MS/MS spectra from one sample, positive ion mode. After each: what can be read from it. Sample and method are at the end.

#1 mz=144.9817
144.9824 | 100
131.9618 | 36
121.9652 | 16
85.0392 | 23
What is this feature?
Best ion formula, uncertain: C2H7ClO3P+. Eluted at 6.0 min.

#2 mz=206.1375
206.1386 | 100 C9H20NO4+ (precursor)
188.1278 | 24 C9H18NO3+ (loss of H2O)
171.0973 | 7
170.1190 | 6 C9H16NO2+ (loss of 2 H2O)
161.1040 | 5
124.0848 | 9
103.0572 | 6
102.0544 | 8 C4H8NO2+
97.9895 | 5
76.0745 | 10 C3H10NO+
Which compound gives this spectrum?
Tentatively Dexpanthenol, CC(C)(CO)C(O)C(=O)NCCCO or a related isomer (C9H19NO4, [M+H]+). Confidence 0.63. Eluted at 6.1 min.
Structure candidates for C9H19NO4 [M+H]+, most likely first: Dexpanthenol, CC(C)(CO)C(O)C(=O)NCCCO, p=43%; other, p=57%

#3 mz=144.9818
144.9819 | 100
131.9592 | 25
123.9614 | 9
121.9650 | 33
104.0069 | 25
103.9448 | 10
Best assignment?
Best ion formula, uncertain: C2H7ClO3P+. Eluted at 6.2 min.

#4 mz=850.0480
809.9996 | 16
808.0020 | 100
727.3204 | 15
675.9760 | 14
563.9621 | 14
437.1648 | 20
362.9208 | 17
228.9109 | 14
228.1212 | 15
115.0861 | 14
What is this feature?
Precursor loses C3H6 to 808.0020. Eluted at 6.2 min.

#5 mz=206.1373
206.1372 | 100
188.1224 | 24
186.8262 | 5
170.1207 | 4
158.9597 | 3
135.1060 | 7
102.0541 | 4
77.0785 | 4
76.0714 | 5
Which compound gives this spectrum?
Composition C9H20NO4+; not identified further. Eluted at 6.3 min.

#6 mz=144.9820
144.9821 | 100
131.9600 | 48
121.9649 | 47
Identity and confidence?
Reads as chromium adduct ion (CrC2H7NO3+). A better scan would help confirm this. Confidence 0.84. Eluted at 6.3 min.

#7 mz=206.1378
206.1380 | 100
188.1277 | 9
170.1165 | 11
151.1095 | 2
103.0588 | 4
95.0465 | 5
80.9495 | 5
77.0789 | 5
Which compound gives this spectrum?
Composition C9H20NO4+; not identified further. A better scan would help confirm this. Eluted at 6.4 min.

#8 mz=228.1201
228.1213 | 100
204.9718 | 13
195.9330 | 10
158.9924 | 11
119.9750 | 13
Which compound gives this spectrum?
Composition C9H19NNaO4+; not identified further. This ion alone may not settle the call. Eluted at 6.5 min.

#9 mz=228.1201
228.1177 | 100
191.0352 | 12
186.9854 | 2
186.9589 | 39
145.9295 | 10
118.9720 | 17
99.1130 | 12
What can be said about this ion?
Composition C9H19NNaO4+; not identified further. This ion alone may not settle the call. Eluted at 6.5 min.

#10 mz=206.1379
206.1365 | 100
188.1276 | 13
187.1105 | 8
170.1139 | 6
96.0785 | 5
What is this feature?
Ion C9H20NO4+, likely [M+H]+ of C9H19NO4; structure open. Eluted at 6.7 min.

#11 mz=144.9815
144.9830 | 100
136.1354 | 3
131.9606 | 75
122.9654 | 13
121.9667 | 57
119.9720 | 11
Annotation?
Best ion formula, uncertain: C2H7ClO3P+. Much of the strong signal is not assigned to this ion. Eluted at 6.9 min.

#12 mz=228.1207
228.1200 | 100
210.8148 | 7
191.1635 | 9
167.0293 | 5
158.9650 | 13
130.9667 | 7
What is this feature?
Best ion formula, uncertain: C9H19NNaO4+. This ion alone may not settle the call. Eluted at 7.0 min.

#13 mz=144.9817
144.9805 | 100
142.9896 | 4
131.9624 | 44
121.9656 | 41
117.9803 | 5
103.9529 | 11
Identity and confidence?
Reads as inorganic or metal-containing ion. Confidence 0.80. Eluted at 7.4 min.

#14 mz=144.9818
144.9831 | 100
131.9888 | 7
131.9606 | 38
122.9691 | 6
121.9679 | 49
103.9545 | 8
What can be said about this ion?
Reads as inorganic or metal-containing ion. Confidence 0.80. Eluted at 7.4 min.

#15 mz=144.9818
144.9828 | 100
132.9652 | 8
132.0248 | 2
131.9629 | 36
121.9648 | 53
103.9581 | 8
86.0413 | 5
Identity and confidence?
Reads as inorganic or metal-containing ion. Confidence 0.80. Eluted at 7.4 min.

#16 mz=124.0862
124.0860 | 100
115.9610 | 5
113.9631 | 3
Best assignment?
Best ion formula, uncertain: C6H10N3+. A better scan would help confirm this. Eluted at 7.5 min.

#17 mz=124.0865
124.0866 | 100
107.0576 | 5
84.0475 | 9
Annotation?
Best ion formula, uncertain: C6H10N3+. A better scan would help confirm this. Eluted at 7.5 min.

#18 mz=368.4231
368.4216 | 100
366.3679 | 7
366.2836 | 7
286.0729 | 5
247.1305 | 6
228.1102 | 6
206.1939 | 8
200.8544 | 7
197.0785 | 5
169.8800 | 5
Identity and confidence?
Best ion formula, uncertain: C25H54N+. A better scan would help confirm this. Eluted at 7.6 min.

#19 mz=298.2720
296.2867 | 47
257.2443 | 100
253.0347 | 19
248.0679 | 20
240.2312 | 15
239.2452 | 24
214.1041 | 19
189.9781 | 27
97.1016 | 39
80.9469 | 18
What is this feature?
Best ion formula, uncertain: C18H36NO2+. A better scan would help confirm this. Eluted at 7.7 min.

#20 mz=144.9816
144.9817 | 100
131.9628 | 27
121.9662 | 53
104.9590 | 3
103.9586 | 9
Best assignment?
Reads as inorganic or metal-containing ion. Confidence 0.80. Eluted at 7.9 min.

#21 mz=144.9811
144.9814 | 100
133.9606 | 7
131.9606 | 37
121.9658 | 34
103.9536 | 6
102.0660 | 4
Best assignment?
Reads as inorganic or metal-containing ion. Confidence 0.80. Eluted at 8.0 min.

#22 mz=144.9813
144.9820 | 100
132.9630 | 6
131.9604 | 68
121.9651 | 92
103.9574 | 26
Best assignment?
Reads as inorganic or metal-containing ion. Confidence 0.80. Eluted at 8.0 min.

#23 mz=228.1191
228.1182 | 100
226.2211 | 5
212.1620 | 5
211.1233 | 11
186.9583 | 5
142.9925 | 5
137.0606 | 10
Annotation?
Composition C9H19NNaO4+; not identified further. This ion alone may not settle the call. Eluted at 8.2 min.

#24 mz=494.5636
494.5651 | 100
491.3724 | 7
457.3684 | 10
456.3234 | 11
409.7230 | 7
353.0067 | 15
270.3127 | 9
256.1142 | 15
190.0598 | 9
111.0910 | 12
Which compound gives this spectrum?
Best ion formula, uncertain: C34H72N+. A better scan would help confirm this. Eluted at 8.2 min.

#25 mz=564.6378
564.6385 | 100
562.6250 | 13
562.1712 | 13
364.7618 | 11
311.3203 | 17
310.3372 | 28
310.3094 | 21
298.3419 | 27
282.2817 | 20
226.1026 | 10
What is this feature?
Best ion formula, uncertain: C39H82N+. A better scan would help confirm this. Much of the strong signal is not assigned to this ion. Eluted at 8.3 min.

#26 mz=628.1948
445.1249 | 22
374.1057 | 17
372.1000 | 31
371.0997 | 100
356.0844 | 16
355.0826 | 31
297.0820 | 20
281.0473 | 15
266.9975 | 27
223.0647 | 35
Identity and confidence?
Reads as siloxane background ion. A better scan would help confirm this. Confidence 0.93. Eluted at 8.3 min.

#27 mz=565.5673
565.5591 | 81 C36H73N2O2+ (precursor)
358.6849 | 13
311.3101 | 13
310.3092 | 100 C20H40NO+
309.3276 | 23 C20H41N2+
298.3483 | 15 C20H44N+
283.2702 | 16
282.2769 | 82 C18H36NO+
281.2911 | 23
111.1210 | 12
Best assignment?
Tentatively N-[2-(hexadecanoylamino)ethyl]octadecanamide, CCCCCCCCCCCCCCCCCC(=O)NCCNC(=O)CCCCCCCCCCCCCCC or a related isomer (C36H72N2O2, [M+H]+). A better scan would help confirm this. Confidence 0.69. Eluted at 8.3 min.
Structure candidates for C36H72N2O2 [M+H]+, most likely first: N-[2-(hexadecanoylamino)ethyl]octadecanamide, CCCCCCCCCCCCCCCCCC(=O)NCCNC(=O)CCCCCCCCCCCCCCC, p=69%; other, p=31%

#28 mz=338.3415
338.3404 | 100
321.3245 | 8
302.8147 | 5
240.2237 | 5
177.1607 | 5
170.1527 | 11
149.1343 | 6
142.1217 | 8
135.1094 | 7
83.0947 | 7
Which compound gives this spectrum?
Composition C22H44NO+; not identified further. A better scan would help confirm this. Eluted at 8.3 min.

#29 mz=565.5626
565.5633 | 100 C36H73N2O2+ (precursor)
327.3401 | 17 C20H43N2O+
311.3088 | 12 C19H39N2O+
310.3101 | 71 C20H40NO+
309.3276 | 7 C20H41N2+
299.3520 | 8
299.3040 | 13 C18H39N2O+
283.2828 | 21
282.2797 | 60 C18H36NO+
228.1192 | 14
Which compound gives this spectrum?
Tentatively N-[2-(hexadecanoylamino)ethyl]octadecanamide, CCCCCCCCCCCCCCCCCC(=O)NCCNC(=O)CCCCCCCCCCCCCCC or a related isomer (C36H72N2O2, [M+H]+). A better scan would help confirm this. Confidence 0.69. Eluted at 8.3 min.
Structure candidates for C36H72N2O2 [M+H]+, most likely first: N-[2-(hexadecanoylamino)ethyl]octadecanamide, CCCCCCCCCCCCCCCCCC(=O)NCCNC(=O)CCCCCCCCCCCCCCC, p=69%; other, p=31%

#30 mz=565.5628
565.5655 | 100 C36H73N2O2+ (precursor)
311.3156 | 14
310.3081 | 67 C20H40NO+
309.3284 | 13 C20H41N2+
299.3060 | 13 C18H39N2O+
298.3508 | 15
283.2793 | 18
282.2780 | 47 C18H36NO+
281.2929 | 25 C18H37N2+
228.1227 | 15
Annotation?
[M+H]+ of C36H72N2O2; probably N-[2-(hexadecanoylamino)ethyl]octadecanamide, CCCCCCCCCCCCCCCCCC(=O)NCCNC(=O)CCCCCCCCCCCCCCC or a near isomer. Confidence 0.71. Eluted at 8.4 min.
Structure candidates for C36H72N2O2 [M+H]+, most likely first: N-[2-(hexadecanoylamino)ethyl]octadecanamide, CCCCCCCCCCCCCCCCCC(=O)NCCNC(=O)CCCCCCCCCCCCCCC, p=71%; other, p=29%

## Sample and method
MS platform: maXis
This injection: run type: blank
Study: skin swabs
MassIVE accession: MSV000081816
